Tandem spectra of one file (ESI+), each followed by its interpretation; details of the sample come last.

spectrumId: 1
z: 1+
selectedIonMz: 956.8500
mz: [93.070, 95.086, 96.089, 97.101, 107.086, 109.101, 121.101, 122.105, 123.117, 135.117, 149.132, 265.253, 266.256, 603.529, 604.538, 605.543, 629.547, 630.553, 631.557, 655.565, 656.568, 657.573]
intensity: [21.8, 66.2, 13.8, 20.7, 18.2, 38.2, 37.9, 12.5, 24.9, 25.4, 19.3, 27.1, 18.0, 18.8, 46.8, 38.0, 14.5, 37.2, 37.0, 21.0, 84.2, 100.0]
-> Tentative composition C61H112NO6+. What was isolated is the M+2 isotope of that ion. tR 4304 s.

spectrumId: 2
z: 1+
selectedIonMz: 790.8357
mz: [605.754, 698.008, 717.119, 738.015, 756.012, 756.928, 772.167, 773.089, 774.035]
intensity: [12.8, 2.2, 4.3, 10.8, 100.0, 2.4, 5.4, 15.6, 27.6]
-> Tentative composition C53H108NO2+. A better scan would help confirm this. Some main peaks are unassigned, so the spectrum may be mixed. tR 4304 s.

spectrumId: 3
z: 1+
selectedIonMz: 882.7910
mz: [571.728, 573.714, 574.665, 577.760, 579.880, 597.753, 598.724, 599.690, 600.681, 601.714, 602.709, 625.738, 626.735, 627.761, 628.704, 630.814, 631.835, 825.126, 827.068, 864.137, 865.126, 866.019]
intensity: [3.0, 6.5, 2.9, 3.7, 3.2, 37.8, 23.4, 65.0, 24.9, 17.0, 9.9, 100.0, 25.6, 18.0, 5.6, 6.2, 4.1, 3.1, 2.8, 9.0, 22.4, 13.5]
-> Tentative composition C57H104NO5+. A better scan would help confirm this. tR 4305 s.

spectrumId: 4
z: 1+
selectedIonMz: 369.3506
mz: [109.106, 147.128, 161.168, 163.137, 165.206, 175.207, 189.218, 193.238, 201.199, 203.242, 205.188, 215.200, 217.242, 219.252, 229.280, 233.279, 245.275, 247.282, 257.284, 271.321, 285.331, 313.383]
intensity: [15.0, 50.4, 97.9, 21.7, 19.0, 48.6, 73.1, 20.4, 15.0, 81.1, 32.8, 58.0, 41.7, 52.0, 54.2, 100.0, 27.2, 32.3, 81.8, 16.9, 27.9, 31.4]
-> Composition C27H45+; not identified further. A better scan would help confirm this. Some main peaks are unassigned, so the spectrum may be mixed. tR 4305 s.

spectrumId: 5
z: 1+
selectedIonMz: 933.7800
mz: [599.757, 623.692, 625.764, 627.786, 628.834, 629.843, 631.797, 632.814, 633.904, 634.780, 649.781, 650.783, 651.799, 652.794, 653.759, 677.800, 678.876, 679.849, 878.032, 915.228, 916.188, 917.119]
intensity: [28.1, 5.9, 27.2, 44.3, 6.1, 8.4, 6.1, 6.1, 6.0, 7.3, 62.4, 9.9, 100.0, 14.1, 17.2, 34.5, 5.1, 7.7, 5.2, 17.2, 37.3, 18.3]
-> Tentative composition C59H106NaO6+. Another ion of the same compound would help confirm this. tR 4311 s.

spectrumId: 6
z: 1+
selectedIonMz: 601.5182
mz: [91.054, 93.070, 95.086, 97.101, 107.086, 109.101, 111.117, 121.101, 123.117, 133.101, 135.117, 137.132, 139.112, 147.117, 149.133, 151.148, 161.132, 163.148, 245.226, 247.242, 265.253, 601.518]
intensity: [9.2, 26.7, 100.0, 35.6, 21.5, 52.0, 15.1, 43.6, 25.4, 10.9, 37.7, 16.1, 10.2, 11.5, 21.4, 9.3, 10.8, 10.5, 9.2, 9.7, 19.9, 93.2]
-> C39H69O4+; most likely C39H70O5 as [M+H-H2O]+. No structure assigned. tR 4313 s.
Peaks: 601.518 C39H69O4+ (precursor) | 265.253 C18H33O+ | 247.242 C18H31+ | 245.226 C18H29+ | 163.148 C12H19+ | 161.132 C12H17+ | 151.148 C11H19+ | 149.133 C11H17+ | 147.117 C11H15+ | 139.112 C9H15O+ | 137.132 C10H17+ | 135.117 C10H15+ | 133.101 C10H13+ | 123.117 C9H15+ | 121.101 C9H13+ | 111.117 C8H15+ | 109.101 C8H13+ | 107.086 C8H11+ | 97.101 C7H13+ | 95.086 C7H11+ | 93.070 C7H9+ | 91.054 C7H7+

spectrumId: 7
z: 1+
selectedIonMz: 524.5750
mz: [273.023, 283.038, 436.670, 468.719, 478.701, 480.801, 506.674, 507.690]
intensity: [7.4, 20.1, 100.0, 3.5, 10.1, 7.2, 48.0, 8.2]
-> Tentative composition C35H74NO+. tR 4314 s.

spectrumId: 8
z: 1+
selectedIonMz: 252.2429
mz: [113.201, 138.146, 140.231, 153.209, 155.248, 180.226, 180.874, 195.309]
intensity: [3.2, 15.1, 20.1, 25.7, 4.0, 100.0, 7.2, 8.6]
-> Composition C15H30N3+; not identified further. A better scan would help confirm this. Some main peaks are unassigned, so the spectrum may be mixed. tR 4314 s.

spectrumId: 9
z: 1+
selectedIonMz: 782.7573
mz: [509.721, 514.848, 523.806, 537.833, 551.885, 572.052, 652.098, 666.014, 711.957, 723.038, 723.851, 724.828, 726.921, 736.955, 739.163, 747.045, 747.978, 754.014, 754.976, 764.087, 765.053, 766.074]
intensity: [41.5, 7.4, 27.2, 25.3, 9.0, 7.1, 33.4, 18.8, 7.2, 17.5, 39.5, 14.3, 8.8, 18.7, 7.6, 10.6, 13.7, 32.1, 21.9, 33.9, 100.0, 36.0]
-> Tentative composition C49H100NO5+. A better scan would help confirm this. tR 4316 s.

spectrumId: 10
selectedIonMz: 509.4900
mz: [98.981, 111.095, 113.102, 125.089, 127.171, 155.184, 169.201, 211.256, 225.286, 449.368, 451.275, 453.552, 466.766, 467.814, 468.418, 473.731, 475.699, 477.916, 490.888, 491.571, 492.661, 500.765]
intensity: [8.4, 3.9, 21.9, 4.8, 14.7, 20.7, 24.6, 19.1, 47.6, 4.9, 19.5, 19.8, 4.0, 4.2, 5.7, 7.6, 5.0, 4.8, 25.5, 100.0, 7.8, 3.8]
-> Tentative composition C33H65O3+. A better scan would help confirm this. tR 4316 s.

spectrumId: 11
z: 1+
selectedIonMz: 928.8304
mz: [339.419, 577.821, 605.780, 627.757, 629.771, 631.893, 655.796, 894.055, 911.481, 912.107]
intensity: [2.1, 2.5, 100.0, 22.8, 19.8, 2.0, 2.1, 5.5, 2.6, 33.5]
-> Tentative composition C59H110NO6+. tR 4319 s.

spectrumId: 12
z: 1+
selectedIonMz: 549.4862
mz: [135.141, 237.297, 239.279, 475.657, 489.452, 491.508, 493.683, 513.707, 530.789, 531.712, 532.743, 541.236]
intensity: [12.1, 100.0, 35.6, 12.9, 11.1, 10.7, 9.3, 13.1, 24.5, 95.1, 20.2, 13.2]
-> Composition C35H65O4+; not identified further. A better scan would help confirm this. tR 4320 s.

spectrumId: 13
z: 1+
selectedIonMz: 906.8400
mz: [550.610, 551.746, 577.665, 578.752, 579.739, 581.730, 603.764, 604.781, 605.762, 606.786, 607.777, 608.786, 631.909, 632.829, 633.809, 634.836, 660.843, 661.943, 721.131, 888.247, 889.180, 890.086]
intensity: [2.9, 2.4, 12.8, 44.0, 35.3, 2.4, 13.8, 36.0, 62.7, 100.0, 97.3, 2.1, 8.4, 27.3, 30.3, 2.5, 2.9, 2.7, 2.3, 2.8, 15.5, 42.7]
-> Tentative composition C57H112NO6+. A better scan would help confirm this. tR 4322 s.

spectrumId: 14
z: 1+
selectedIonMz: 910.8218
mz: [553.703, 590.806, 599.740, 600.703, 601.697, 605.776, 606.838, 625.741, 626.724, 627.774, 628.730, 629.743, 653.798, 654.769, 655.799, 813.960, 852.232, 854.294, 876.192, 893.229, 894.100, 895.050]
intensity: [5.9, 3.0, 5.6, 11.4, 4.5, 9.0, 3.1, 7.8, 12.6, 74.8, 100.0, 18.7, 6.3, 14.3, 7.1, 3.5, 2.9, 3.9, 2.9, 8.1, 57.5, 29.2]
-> Tentative composition C59H108NO5+. A better scan would help confirm this. tR 4323 s.

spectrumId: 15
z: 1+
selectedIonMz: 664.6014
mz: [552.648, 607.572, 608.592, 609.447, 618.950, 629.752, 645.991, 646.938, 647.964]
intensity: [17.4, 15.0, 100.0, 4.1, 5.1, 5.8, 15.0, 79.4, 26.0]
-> Likely inorganic or metal-containing ion. tR 4325 s.

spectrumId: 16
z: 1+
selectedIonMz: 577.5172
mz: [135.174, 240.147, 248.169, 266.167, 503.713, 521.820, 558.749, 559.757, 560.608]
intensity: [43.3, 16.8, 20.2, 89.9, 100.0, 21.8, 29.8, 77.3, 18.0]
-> Composition C37H69O4+; not identified further. A better scan would help confirm this. tR 4326 s.

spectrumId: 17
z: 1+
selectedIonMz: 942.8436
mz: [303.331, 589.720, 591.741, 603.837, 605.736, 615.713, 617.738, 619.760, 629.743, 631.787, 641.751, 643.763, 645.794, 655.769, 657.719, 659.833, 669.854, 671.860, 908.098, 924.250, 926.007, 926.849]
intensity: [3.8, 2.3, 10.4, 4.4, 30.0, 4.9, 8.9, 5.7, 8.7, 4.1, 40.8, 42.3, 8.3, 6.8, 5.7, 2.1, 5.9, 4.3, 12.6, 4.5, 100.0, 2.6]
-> Tentative composition C60H112NO6+. tR 4326 s.

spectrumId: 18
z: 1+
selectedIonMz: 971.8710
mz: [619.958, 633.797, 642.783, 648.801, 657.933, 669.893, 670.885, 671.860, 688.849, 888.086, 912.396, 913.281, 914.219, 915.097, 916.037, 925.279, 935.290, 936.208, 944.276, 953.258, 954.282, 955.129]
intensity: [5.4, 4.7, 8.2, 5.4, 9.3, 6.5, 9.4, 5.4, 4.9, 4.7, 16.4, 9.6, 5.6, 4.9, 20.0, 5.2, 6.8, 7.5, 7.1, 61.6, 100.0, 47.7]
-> Tentative composition C61H115N2O6+. Another ion of the same compound would help confirm this. Some main peaks are unassigned, so the spectrum may be mixed. tR 4331 s.

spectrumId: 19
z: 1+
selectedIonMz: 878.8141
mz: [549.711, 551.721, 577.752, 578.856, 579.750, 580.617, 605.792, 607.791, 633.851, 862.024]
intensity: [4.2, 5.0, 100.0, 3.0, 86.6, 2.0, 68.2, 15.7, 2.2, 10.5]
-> Tentative composition C55H108NO6+. tR 4340 s.

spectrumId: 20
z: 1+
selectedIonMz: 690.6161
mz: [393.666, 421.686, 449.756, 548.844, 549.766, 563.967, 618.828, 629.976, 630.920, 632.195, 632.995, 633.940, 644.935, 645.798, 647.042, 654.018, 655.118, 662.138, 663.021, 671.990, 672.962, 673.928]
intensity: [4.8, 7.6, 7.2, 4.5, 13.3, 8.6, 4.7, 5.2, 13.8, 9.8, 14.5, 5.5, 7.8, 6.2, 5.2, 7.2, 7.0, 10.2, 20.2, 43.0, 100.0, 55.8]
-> Tentative composition C47H80NO2+. A better scan would help confirm this. tR 4341 s.

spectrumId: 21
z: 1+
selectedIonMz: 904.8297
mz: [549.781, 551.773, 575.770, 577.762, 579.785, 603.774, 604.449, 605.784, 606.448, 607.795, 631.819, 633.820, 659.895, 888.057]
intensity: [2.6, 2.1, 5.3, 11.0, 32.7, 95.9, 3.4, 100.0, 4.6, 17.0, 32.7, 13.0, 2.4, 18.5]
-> Tentative composition C57H110NO6+. A better scan would help confirm this. tR 4343 s.

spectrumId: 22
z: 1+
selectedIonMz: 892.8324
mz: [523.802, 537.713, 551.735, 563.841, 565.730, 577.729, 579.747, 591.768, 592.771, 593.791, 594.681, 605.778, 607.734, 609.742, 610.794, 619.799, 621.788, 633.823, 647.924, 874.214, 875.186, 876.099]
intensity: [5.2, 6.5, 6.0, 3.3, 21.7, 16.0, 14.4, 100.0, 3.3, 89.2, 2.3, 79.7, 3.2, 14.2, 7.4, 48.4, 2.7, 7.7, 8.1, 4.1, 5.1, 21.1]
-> Tentative composition C56H110NO6+. tR 4344 s.

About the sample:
Organism: Homo sapiens
MS platform: LTQ Orbitrap Velos
Treatment: mock infection
Time: 24 h
Method: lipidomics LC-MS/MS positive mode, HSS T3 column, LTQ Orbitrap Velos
Material: primary human airway epithelial cells
Project: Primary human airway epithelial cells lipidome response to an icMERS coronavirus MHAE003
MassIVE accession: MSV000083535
